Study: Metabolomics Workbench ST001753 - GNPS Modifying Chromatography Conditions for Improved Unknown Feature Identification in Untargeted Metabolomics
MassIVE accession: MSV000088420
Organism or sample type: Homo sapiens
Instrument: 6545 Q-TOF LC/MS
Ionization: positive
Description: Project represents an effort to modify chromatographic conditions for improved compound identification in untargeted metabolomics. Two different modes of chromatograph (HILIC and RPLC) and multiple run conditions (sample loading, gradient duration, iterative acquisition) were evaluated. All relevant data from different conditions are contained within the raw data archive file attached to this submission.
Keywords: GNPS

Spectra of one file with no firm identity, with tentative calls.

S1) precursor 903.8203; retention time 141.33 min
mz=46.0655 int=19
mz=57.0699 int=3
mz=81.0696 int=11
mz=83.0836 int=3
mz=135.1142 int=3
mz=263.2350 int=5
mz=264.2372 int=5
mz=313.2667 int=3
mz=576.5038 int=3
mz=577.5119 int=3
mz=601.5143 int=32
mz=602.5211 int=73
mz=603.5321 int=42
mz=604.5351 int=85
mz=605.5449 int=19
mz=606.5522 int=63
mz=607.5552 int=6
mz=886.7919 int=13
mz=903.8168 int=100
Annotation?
Precursor loses NH3 to 886.7919. By mass alone: 81.0696 C6H9+, 46.0655 C2H8N+.

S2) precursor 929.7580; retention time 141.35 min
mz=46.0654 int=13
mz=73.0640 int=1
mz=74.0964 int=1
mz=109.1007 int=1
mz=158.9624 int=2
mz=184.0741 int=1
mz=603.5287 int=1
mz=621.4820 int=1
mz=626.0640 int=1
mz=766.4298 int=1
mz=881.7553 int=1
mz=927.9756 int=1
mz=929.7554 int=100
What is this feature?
By mass alone: 109.1007 C8H13+, 74.0964 C4H12N+, 46.0654 C2H8N+.

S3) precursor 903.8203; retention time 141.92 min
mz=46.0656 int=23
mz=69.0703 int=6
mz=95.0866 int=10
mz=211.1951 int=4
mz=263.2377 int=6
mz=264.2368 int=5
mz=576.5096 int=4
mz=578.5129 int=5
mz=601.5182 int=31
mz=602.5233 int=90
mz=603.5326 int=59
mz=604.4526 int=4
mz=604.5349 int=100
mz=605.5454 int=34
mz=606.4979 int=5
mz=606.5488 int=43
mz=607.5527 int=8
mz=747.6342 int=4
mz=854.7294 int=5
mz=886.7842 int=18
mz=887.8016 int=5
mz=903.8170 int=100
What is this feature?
By mass alone: 69.0703 C5H9+, 46.0656 C2H8N+.

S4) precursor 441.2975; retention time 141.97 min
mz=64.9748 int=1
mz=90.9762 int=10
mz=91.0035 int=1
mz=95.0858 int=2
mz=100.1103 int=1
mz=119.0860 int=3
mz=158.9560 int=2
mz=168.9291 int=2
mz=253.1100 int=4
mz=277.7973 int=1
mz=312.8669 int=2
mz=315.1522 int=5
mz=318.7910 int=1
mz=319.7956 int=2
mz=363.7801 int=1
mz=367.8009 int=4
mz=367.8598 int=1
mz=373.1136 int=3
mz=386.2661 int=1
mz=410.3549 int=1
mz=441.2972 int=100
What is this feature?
By mass alone: 119.0860 C9H11+, 95.0858 C7H11+.

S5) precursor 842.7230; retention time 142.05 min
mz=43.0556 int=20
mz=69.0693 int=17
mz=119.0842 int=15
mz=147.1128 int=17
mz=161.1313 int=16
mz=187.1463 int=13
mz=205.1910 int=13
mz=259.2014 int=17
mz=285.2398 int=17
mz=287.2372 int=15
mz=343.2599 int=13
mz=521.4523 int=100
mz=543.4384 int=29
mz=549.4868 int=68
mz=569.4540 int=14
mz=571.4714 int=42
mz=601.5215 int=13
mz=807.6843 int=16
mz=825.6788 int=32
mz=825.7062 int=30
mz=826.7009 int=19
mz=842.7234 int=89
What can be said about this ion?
Ion formula C53H96NO6+; adduct and structure open.

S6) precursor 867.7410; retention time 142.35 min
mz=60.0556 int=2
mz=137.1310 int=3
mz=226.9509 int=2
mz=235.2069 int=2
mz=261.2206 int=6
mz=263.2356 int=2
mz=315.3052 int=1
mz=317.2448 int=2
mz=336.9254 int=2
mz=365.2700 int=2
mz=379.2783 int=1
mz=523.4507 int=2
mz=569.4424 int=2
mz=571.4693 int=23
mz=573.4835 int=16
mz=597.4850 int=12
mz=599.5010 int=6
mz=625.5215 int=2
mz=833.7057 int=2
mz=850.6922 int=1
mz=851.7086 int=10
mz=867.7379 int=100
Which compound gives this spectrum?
Ion C56H99O6+, likely [M+H]+ of C56H98O6; structure open. Class: Glycerolipids. Confidence 0.87.
Fragment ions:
261.2206 = C18H29O+
263.2356 = C18H31O+
315.3052 = C23H39+
523.4507 = C36H59O2+
571.4693 = C37H63O4+
573.4835 = C37H65O4+
597.4850 = C39H65O4+
599.5010 = C39H67O4+
851.7086 = C55H95O6+
867.7379 = C56H99O6+ (precursor)

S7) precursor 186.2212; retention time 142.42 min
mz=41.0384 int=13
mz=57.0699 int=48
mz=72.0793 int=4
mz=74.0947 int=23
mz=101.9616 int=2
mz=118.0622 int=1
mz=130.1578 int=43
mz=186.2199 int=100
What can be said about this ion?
Tentative composition C12H28N+. This spectrum alone may not be enough to confirm it. Confidence 0.84.
Fragment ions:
41.0384 = C3H5+
57.0699 = C4H9+
130.1578 = C8H20N+
186.2199 = C12H28N+ (precursor)

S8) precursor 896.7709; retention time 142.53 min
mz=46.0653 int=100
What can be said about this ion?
Tentative composition C57H102NO6+. Class: Glycerolipids. Confidence 0.79.

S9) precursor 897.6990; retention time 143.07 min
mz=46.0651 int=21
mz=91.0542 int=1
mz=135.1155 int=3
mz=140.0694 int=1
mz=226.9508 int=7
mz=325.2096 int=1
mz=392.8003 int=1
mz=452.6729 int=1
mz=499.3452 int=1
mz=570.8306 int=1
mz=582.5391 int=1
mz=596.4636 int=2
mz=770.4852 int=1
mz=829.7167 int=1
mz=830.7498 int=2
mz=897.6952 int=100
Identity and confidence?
By mass alone: 91.0542 C7H7+, 46.0651 C2H8N+.

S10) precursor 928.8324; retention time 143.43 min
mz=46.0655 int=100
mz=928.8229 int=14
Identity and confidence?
Tentative composition C59H110NO6+. Class: Glycerolipids. Confidence 0.81.

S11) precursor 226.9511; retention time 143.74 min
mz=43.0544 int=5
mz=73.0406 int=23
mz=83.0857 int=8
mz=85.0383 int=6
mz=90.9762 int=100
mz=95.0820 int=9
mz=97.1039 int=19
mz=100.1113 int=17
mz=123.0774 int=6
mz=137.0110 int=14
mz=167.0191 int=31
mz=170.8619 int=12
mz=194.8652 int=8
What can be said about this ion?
Unknown.

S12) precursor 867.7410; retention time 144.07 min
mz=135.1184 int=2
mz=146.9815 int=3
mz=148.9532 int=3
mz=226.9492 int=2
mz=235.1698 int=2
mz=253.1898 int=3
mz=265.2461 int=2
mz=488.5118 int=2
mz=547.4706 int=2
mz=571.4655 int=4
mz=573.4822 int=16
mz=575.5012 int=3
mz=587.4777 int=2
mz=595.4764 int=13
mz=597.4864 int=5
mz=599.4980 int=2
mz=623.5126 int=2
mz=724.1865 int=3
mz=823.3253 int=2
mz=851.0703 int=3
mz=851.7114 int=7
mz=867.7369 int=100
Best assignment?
Tentative composition C56H99O6+.

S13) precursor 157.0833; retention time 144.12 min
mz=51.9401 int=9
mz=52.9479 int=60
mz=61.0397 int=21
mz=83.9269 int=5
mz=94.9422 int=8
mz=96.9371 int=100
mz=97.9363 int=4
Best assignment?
Reads as inorganic or metal-containing ion. Confidence 0.80.

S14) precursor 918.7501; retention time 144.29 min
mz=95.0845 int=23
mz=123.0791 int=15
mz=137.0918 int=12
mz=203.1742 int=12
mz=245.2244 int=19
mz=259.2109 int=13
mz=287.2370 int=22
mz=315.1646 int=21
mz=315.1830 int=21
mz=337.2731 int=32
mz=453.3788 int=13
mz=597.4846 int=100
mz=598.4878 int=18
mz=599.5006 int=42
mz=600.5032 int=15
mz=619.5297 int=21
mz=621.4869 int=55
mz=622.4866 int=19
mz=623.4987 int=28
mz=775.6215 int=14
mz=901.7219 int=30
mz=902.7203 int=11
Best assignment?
Tentative composition C59H100NO6+. This spectrum alone may not be enough to confirm it. Confidence 0.51.
Fragment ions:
95.0845 = C7H11+
287.2370 = C20H31O+
315.1830 = C19H25NO3+•
337.2731 = C21H37O3+
597.4846 = C39H65O4+
599.5006 = C39H67O4+
619.5297 = C39H71O5+
621.4869 = C41H65O4+
775.6215 = C51H83O5+
901.7219 = C59H97O6+
902.7203 = C58H96NO6+

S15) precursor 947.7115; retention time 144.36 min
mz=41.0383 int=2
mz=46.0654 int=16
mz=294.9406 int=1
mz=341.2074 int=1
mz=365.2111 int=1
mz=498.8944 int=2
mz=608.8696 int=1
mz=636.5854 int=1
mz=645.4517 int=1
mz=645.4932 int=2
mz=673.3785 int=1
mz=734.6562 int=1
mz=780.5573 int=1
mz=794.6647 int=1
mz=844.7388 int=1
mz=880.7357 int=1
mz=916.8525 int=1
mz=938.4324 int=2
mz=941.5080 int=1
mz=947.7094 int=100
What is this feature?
By mass alone: 46.0654 C2H8N+, 41.0383 C3H5+.
